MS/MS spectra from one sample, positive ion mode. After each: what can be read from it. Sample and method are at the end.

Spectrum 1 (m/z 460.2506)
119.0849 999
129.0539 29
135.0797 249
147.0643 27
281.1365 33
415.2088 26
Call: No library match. Tentative formulas, best first: C29H34NO4+ (100% of fragment height). The spectrum may be mixed. tR 69 s. CE 27.

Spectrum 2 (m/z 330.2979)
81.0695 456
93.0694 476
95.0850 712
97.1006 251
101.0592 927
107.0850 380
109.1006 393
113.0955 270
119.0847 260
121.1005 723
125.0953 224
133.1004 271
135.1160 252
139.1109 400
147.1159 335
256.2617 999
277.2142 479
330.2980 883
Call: Ion formula probably C19H40NO3+. The call may need more than this one scan. The spectrum may be mixed. tR 84 s. CE 27.
Peak assignments: m/z 81.0695 C6H9+; m/z 93.0694 C7H9+; m/z 95.0850 C7H11+; m/z 97.1006 C7H13+; m/z 101.0592 C5H9O2+; m/z 107.0850 C8H11+; m/z 109.1006 C8H13+; m/z 113.0955 C7H13O+; m/z 119.0847 C9H11+; m/z 121.1005 C9H13+; m/z 125.0953 C8H13O+; m/z 133.1004 C10H13+; m/z 135.1160 C10H15+; m/z 139.1109 C9H15O+; m/z 147.1159 C11H15+; m/z 256.2617 C16H34NO+ (loss of C3H6O2); m/z 330.2980 precursor

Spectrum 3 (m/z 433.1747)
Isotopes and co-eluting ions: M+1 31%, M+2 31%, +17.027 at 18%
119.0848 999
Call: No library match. Tentative formulas, best first: C25H25N2O5+ (100% of fragment height). tR 95 s. CE 27.

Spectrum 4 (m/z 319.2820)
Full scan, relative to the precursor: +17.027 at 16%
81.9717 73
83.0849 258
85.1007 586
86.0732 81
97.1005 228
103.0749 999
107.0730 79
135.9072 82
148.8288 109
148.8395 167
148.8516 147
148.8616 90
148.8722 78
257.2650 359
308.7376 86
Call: Ion formula probably C18H39O4+. tR 95 s. CE 27.
Peak assignments: m/z 83.0849 C6H11+; m/z 85.1007 C6H13+; m/z 97.1005 C7H13+; m/z 103.0749 C5H11O2+

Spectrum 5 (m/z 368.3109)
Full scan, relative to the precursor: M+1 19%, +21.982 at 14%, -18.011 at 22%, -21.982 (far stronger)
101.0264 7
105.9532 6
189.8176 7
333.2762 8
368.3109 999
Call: The ion is C20H43NNaO3+. This ion alone may not settle the call. tR 96 s. CE 27.

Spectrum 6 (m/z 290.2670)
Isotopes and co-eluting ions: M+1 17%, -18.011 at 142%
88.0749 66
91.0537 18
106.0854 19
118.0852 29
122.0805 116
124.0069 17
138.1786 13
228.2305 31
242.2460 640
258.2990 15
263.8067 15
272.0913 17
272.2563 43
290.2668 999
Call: C16H36NO3+; most likely C16H35NO3 as [M+H]+. No structure assigned. tR 98 s. CE 27.
Peak assignments: m/z 88.0749 C4H10NO+; m/z 118.0852 C5H12NO2+; m/z 122.0805 C4H12NO3+; m/z 228.2305 C14H30NO+ (loss of C2H6O2); m/z 242.2460 C15H32NO+ (loss of CH4O2); m/z 272.2563 C16H34NO2+ (loss of H2O); m/z 290.2668 precursor
Candidates for C16H35NO3 [M+H]+, with the chance of each: 0.46 N,N-bis(2-hydroxyethyl)dodecan-1-amine oxide, CCCCCCCCCCCC[N+]([O-])(CCO)CCO; 0.54 something else

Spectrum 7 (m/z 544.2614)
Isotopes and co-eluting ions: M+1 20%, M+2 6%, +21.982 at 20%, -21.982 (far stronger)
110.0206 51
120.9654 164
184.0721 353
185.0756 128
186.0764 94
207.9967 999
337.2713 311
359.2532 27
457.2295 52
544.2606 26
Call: Ion formula probably C24H44NNaO9P+. This ion alone may not settle the call. tR 100 s. CE 27.
Peak assignments: m/z 110.0206 C3H5NNaO2+; m/z 207.9967 C3H8NNaO6P+; m/z 544.2606 precursor

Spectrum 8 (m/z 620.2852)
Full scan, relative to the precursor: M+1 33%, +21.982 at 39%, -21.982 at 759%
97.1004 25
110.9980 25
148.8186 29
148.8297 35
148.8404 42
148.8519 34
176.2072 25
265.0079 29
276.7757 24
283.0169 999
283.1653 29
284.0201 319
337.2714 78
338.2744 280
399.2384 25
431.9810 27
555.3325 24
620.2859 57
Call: Probably LPI 18:2, C27H49O12P, as [M+Na]+. The selected precursor is its M+1 isotope peak. tR 100 s. CE 27.

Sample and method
Organism or sample type: Helicoverpa armigera
MS platform: Thermo Fusion Tribrid Orbitrap
Treatment: artificial diet (control)
Material: whole larvae
Medium: artificial diet
Time: mid response (12-24 h)
Method: positive mode
Run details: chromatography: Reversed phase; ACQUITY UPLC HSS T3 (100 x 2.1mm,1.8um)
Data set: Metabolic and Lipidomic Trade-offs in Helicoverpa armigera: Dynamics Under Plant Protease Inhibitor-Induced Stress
